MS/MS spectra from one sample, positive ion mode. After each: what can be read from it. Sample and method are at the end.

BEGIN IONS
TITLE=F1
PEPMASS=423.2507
89.054 86
133.083 107
152.992 57
162.979 107 C4H4O5P+
180.988 999 C4H6O6P+
198.996 131
237.052 317 C8H14O6P+
239.147 172
255.059 103 C8H16O7P+
293.114 134 C12H22O6P+
311.127 160
349.176 89 C16H30O6P+
367.186 167 C16H32O7P+
421.354 163
423.252 198 precursor
END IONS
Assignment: [M+H]+ of C20H39O7P, probably dibutyl 2-dibutoxyphosphorylbutanedioate, CCCCOC(=O)CC(C(=O)OCCCC)P(=O)(OCCCC)OCCCC. Retention time: 296 s.
Ranked candidates for C20H39O7P [M+H]+: dibutyl 2-dibutoxyphosphorylbutanedioate, CCCCOC(=O)CC(C(=O)OCCCC)P(=O)(OCCCC)OCCCC 75% | none of these 25%

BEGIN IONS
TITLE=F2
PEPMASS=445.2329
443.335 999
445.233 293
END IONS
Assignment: Ion formula C20H39NaO7P+; adduct and structure open. This ion alone may not settle the call. Some main peaks are unassigned, so the spectrum may be mixed. Retention time: 297 s.

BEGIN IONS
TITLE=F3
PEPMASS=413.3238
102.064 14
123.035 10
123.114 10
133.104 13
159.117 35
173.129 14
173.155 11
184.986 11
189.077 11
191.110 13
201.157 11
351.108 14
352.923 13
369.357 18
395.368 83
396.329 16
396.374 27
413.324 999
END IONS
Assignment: Ion formula C22H46NaO5+; adduct and structure open. This ion alone may not settle the call. Retention time: 302 s.

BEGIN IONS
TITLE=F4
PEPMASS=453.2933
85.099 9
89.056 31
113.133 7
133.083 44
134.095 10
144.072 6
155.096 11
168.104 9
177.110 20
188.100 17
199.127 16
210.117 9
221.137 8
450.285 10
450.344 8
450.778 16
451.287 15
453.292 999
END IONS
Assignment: Low-mass fragments fit 113.133 C8H17+, 85.099 C6H13+. Retention time: 287 s.

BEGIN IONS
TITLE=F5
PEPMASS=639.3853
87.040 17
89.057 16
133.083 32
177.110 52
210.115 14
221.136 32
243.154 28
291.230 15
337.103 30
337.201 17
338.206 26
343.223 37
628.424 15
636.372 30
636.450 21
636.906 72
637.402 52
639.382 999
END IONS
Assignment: Best ion formula, uncertain: C36H56NaO8+. Retention time: 278 s.

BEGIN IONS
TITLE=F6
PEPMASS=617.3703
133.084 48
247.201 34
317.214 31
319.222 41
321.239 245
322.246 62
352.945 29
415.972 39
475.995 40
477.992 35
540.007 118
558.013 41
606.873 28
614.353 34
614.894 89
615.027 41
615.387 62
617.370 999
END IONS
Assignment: Best ion formula, uncertain: C28H57O14+. This scan alone may not settle the call. Retention time: 279 s.

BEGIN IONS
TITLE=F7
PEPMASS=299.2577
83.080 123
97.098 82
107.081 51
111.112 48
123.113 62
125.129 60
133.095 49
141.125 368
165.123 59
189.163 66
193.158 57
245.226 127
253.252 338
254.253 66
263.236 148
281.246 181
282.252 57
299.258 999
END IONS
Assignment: Ion formula C18H35O3+; adduct and structure open. This scan alone may not settle the call. Retention time: 293 s.

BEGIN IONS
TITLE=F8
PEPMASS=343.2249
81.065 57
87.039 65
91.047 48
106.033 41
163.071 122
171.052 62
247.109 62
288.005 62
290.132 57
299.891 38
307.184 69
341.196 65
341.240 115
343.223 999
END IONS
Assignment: Best ion formula, uncertain: C22H31O3+. This scan alone may not settle the call. Retention time: 264 s.

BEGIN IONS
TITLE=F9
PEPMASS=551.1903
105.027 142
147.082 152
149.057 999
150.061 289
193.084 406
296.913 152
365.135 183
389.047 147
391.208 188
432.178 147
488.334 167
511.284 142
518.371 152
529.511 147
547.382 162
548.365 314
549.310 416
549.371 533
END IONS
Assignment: Ion formula C30H31O10+; adduct and structure open. This scan alone may not settle the call. Some main peaks are unassigned, so the spectrum may be mixed. Retention time: 270 s.

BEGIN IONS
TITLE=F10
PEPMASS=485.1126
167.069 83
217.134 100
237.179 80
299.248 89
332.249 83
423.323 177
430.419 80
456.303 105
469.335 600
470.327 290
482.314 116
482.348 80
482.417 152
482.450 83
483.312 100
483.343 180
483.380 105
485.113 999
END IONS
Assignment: Best ion formula, uncertain: C23H21F3N2NaO3S+. This ion alone may not settle the call. Retention time: 306 s.

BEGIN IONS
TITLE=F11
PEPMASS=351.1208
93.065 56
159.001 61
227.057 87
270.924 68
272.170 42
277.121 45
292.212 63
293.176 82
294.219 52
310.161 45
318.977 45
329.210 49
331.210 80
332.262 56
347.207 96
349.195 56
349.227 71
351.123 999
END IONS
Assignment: Ion formula C19H20NaO5+; adduct and structure open. This ion alone may not settle the call. Retention time: 262 s.

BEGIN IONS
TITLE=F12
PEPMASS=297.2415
95.082 76
109.099 80
121.100 56 C9H13+
139.109 54 C9H15O+
141.125 58 C9H17O+
153.124 98
169.120 69 C10H17O2+
169.156 309
170.161 64
183.136 999 C11H19O2+
184.138 164
233.221 85
243.210 56 C18H27+
251.237 497 C17H31O+
252.239 130
279.231 398 C18H31O2+
280.240 74
297.238 344 precursor
END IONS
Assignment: C18H33O3+; most likely C18H32O3 as [M+H]+. No structure assigned. Retention time: 283 s.

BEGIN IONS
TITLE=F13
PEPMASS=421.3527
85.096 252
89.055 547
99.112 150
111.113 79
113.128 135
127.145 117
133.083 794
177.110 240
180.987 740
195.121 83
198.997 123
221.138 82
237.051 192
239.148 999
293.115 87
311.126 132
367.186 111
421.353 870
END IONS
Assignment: C23H49O6+; most likely C23H48O6 as [M+H]+. No structure assigned. Some main peaks are unassigned, so the spectrum may be mixed. Retention time: 295 s.

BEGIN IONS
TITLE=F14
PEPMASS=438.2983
142.128 28
155.003 30
155.094 28
177.083 31
266.206 31
266.285 281 C18H36N+
267.293 82
284.293 102 C18H38NO+
300.264 28
309.130 34
335.275 31
364.259 30 C18H39NO4P+
377.009 31
399.063 35
409.253 29
415.281 31
420.286 65 C21H43NO5P+
438.297 999 precursor
END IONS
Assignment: A weak lead: LPE O-16:1, C21H44NO6P, [M+H]+. Retention time: 268 s.

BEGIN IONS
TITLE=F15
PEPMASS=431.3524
151.042 25
151.073 543 C9H11O2+
152.075 73
165.088 31
191.106 79 C12H15O2+
193.125 34
203.104 76 C13H15O2+
205.120 42 C13H17O2+
207.208 47 C15H27+
217.121 62 C14H17O2+
221.116 138 C13H17O3+
231.136 30 C15H19O2+
411.357 26
413.305 28
413.343 158 C28H45O2+
429.311 39
429.374 49
431.353 999 precursor
END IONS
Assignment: C28H47O3+; most likely C28H46O3 as [M+H]+. No structure assigned. Retention time: 297 s.
Ranked candidates for C28H46O3 [M+H]+: Cc1c(O)cc2c(c1C)OC(C)(C(=O)CCC(C)CCCC(C)CCCC(C)C)CC2 (in silico) 8% | Cc1c(O)cc2c(c1C)OC(C)(CCCC(C)CCCC(C)CCCC(C)C)CC2=O 4% | none of these 88%

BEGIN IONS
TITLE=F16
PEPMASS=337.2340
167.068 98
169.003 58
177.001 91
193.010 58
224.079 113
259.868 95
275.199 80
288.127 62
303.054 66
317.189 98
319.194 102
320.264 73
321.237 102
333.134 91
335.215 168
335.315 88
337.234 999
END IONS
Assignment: Best ion formula, uncertain: C18H34NaO4+. This scan alone may not settle the call. Retention time: 266 s.

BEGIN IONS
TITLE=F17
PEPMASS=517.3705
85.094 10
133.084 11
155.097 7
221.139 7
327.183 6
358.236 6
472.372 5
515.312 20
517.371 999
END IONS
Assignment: Best ion formula, uncertain: C26H54NaO8+. This scan alone may not settle the call. Retention time: 284 s.

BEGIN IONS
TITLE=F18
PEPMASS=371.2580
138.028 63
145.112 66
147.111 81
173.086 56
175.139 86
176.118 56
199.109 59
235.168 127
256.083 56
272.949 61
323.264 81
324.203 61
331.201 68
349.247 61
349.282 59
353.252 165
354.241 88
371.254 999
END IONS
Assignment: Best ion formula, uncertain: C24H35O3+. Retention time: 263 s.

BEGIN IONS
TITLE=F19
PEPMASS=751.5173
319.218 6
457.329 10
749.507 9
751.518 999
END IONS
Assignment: Ion formula C37H76NaO13+; adduct and structure open. This ion alone may not settle the call. Retention time: 288 s.

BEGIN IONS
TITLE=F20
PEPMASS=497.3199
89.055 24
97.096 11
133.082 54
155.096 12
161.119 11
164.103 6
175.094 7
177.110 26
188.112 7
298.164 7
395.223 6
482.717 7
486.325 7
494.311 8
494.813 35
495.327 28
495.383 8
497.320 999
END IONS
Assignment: Unassigned. Retention time: 287 s.

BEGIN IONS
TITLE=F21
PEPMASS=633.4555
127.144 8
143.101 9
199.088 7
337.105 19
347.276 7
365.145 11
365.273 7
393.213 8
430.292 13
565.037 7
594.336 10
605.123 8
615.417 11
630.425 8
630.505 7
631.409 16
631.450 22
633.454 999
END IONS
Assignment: Best ion formula, uncertain: C32H66NaO10+. This ion alone may not settle the call. Retention time: 299 s.

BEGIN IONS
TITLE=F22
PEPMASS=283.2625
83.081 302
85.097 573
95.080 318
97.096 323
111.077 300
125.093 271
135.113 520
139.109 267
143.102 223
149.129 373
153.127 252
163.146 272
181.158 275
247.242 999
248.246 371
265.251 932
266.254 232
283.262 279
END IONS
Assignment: Ion formula C18H35O2+; adduct and structure open. This scan alone may not settle the call. Some main peaks are unassigned, so the spectrum may be mixed. Retention time: 287 s.

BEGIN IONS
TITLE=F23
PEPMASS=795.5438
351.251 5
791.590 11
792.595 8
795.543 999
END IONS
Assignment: Best ion formula, uncertain: C39H80NaO14+. This ion alone may not settle the call. Retention time: 289 s.

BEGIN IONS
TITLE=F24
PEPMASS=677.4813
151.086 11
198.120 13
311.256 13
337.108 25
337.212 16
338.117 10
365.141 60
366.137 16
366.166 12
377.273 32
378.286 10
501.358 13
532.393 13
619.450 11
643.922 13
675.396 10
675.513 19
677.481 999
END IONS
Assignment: Ion formula C34H70NaO11+; adduct and structure open. This ion alone may not settle the call. Retention time: 298 s.

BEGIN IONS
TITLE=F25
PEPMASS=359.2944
81.064 58
95.081 44
109.097 48
135.113 121
149.130 174
150.132 46
151.110 50 C10H15O+
163.146 103 C12H19+
181.120 52 C11H17O2+
191.177 47 C14H23+
195.136 131 C12H19O2+
209.154 52 C13H21O2+
249.183 105 C16H25O2+
263.200 74 C17H27O2+
277.213 53 C18H29O2+
323.273 126 C24H35+
341.283 105 C24H37O+
359.294 999 precursor
END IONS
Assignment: [M+H-H2O]+ of C24H40O3; best candidate, uncertain: Lithocholic acid, CC(CCC(=O)O)C1CCC2C3CCC4CC(O)CCC4(C)C3CCC12C. Retention time: 280 s.
Ranked candidates for C24H40O3 [M+H-H2O]+: Lithocholic acid, CC(CCC(=O)O)C1CCC2C3CCC4CC(O)CCC4(C)C3CCC12C 51% | CC(CCC(=O)O)C1CCC2C3CCC4(O)CCCCC4(C)C3CCC12C 4% | CC(CCC(=O)O)C1CCC2C3CCC4CCCC(O)C4(C)C3CCC12C 4% | none of these 41%

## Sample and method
Source: Homo sapiens
Acquired on: maXis
Clinical group: healthy
Material: feces
Study: DrugMetabolism
Tags: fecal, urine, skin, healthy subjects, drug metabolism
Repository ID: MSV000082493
